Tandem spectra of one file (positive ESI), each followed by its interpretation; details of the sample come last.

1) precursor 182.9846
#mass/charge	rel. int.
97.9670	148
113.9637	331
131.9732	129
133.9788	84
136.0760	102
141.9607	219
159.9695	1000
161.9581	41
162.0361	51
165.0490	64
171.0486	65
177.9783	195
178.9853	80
Likely inorganic or metal-containing ion. Retention 29 s.

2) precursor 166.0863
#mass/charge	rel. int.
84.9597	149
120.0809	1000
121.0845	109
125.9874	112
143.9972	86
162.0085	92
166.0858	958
Phenylalanine, NC(Cc1ccccc1)C(=O)O; C9H11NO2, [M+H]+. No standard was run. A better scan would help confirm this. Retention 44 s.
Peak formulas, by exact mass: 120.0809: C8H10N+ phenylalanine immonium; 166.0858: precursor
Possible structures for C9H11NO2 [M+H]+ (probability): Phenylalanine, NC(Cc1ccccc1)C(=O)O 90%; something else 10%

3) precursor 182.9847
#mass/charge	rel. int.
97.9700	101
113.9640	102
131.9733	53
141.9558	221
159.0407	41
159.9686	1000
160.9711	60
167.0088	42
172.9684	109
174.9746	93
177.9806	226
Likely inorganic or metal-containing ion. Retention 40 s.

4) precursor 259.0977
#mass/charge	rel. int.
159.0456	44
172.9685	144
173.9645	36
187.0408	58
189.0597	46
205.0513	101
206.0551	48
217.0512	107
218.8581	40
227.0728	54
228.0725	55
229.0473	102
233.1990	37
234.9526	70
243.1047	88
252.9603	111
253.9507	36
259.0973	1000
The ion is C15H15O4+. A better scan would help confirm this. Retention 60 s.

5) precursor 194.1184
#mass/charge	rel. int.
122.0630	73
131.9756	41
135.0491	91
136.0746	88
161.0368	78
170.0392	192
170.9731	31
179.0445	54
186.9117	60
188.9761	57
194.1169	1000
Tentative composition C11H16NO2+. A better scan would help confirm this. Retention 53 s.

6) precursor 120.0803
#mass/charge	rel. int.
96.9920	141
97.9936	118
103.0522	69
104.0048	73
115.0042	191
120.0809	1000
Tentative composition C8H10N+. A better scan would help confirm this. Retention 44 s.

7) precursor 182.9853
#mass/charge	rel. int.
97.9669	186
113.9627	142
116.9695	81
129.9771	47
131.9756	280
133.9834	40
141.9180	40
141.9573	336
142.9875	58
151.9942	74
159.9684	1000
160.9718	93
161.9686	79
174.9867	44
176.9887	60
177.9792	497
Likely inorganic or metal-containing ion. Retention 43 s.

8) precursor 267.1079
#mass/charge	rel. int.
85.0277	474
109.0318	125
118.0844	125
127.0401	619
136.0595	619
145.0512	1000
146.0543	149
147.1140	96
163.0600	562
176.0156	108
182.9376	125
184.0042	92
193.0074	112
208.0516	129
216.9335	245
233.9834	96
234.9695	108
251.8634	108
Tentative composition C10H19O8+. A better scan would help confirm this. Much of the strong signal is not assigned to this ion. Retention 33 s.

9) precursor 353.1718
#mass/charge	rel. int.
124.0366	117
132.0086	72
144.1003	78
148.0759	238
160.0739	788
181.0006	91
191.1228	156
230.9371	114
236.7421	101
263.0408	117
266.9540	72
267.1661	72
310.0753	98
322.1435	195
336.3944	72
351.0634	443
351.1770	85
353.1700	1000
The ion is C17H25N2O6+. A better scan would help confirm this. Retention 39 s.

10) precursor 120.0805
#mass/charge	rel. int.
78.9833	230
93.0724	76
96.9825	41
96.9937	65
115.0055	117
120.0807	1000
Tentative composition C8H10N+. A better scan would help confirm this. Retention 50 s.

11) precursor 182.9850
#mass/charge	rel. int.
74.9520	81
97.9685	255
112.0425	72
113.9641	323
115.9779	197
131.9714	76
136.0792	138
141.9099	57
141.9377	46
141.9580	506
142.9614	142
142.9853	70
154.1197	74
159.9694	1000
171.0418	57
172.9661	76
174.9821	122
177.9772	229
Likely inorganic or metal-containing ion. Retention 30 s.

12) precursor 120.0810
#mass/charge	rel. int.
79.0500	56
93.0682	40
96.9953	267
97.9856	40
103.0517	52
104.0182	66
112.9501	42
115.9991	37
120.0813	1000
The ion is C8H10N+. A better scan would help confirm this. Retention 47 s.

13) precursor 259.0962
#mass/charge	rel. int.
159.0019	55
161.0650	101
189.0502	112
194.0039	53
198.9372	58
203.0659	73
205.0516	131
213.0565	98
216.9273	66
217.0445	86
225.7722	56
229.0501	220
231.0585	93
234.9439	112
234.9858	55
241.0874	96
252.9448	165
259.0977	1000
The ion is C15H15O4+. Retention 30 s.

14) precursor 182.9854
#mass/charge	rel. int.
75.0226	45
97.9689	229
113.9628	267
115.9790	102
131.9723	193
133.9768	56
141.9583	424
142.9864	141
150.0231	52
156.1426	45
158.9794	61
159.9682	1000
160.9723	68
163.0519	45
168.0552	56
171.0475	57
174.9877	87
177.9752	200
Likely inorganic or metal-containing ion. Retention 42 s.

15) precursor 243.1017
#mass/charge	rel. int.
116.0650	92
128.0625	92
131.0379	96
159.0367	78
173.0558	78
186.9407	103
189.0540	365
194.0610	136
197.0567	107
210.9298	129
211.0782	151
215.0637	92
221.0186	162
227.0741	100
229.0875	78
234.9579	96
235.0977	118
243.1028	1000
The ion is C15H15O3+. A better scan would help confirm this. Retention 57 s.

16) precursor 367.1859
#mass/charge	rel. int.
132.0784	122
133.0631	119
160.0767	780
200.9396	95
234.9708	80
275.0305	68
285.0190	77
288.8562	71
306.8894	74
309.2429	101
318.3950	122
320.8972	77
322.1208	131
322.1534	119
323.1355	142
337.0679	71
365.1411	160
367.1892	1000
Ion C18H27N2O6+, likely [M+H]+ of C18H26N2O6; structure open. A better scan would help confirm this. Retention 40 s.
Peak formulas, by exact mass: 160.0767: C10H10NO+; 367.1892: precursor
Possible structures for C18H26N2O6 [M+H]+ (probability): CN(C)CCc1c[nH]c2ccc(OC3OC(CO)C(O)C(O)C3O)cc12 48%; CN(C)CCc1c[nH]c2cc(OC3OC(CO)C(O)C(O)C3O)ccc12 17%; something else 35%

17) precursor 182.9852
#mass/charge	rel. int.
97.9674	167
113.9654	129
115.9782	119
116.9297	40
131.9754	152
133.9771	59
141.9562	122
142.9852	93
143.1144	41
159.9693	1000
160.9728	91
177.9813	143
Likely inorganic or metal-containing ion. Retention 41 s.

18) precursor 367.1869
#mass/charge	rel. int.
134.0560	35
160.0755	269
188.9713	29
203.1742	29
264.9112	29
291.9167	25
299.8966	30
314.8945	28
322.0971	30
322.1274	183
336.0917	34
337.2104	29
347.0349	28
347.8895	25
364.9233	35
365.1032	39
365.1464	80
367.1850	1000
Ion C18H27N2O6+, likely [M+H]+ of C18H26N2O6; structure open. A better scan would help confirm this. Retention 43 s.
Peak formulas, by exact mass: 160.0755: C10H10NO+; 203.1742: C10H23N2O2+; 322.1274: C16H20NO6+; 367.1850: precursor
Possible structures for C18H26N2O6 [M+H]+ (probability): CN(C)CCc1c[nH]c2ccc(OC3OC(CO)C(O)C(O)C3O)cc12 48%; CN(C)CCc1c[nH]c2cc(OC3OC(CO)C(O)C(O)C3O)ccc12 17%; something else 35%

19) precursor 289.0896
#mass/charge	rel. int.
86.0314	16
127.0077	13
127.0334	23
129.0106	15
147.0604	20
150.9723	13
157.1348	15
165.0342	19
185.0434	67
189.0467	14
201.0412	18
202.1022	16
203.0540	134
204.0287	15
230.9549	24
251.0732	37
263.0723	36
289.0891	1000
Tentative composition C10H18NaO8+. Retention 35 s.
Peak formulas, by exact mass: 201.0412: C8H9O6+; 251.0732: C7H16NaO8+; 263.0723: C8H16NaO8+; 289.0891: precursor

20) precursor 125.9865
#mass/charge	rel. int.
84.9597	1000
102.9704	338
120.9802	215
Probably not a sample metabolite as such: calcium adduct ion, CaC3H4NO2+. Retention 57 s.

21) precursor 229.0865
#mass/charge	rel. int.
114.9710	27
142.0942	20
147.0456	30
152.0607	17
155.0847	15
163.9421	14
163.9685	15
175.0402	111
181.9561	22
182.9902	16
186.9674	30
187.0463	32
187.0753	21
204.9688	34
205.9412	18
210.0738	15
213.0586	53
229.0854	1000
Tentative composition C14H13O3+. Retention 57 s.

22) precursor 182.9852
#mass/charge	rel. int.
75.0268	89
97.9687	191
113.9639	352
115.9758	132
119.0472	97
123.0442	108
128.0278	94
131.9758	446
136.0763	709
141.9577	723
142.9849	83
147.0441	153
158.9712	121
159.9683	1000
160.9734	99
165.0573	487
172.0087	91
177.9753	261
Likely inorganic or metal-containing ion. Retention 28 s.

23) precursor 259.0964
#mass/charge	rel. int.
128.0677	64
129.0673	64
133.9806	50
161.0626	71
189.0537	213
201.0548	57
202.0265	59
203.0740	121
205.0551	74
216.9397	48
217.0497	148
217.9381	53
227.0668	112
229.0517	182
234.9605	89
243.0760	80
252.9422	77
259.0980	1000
The ion is C15H15O4+. Retention 29 s.

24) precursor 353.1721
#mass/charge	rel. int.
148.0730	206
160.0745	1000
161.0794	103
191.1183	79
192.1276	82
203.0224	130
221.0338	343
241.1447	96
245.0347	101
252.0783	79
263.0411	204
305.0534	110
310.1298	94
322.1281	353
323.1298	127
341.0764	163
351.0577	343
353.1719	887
Tentatively CNCCc1c[nH]c2ccc(OC3OC(CO)C(O)C(O)C3O)cc12 or a related isomer (C17H24N2O6, [M+H]+). A better scan would help confirm this. Retention 37 s.
Peak formulas, by exact mass: 160.0745: C10H10NO+; 191.1183: C11H15N2O+; 241.1447: C13H21O4+; 310.1298: C15H20NO6+; 322.1281: C16H20NO6+; 353.1719: precursor
Possible structures for C17H24N2O6 [M+H]+ (probability): CNCCc1c[nH]c2ccc(OC3OC(CO)C(O)C(O)C3O)cc12 58%; CNCCc1c[nH]c2cc(OC3OC(CO)C(O)C(O)C3O)ccc12 (in silico) 3%; something else 39%

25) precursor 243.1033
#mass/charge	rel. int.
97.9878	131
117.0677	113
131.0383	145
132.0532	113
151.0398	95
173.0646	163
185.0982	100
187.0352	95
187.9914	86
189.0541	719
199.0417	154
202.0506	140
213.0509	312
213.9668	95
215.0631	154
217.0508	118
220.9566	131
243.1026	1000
The ion is C15H15O3+. A better scan would help confirm this. Retention 40 s.

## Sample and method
Organism or sample type: Citrus sinensis
Acquired on: maXis 4G
Preparation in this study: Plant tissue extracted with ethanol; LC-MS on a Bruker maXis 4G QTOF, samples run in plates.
Run details: hlb disease rating: 1; strain: Parson Brown; health: Survivor; genotype: rootstock: Sour Orange; material: Roots
Dataset: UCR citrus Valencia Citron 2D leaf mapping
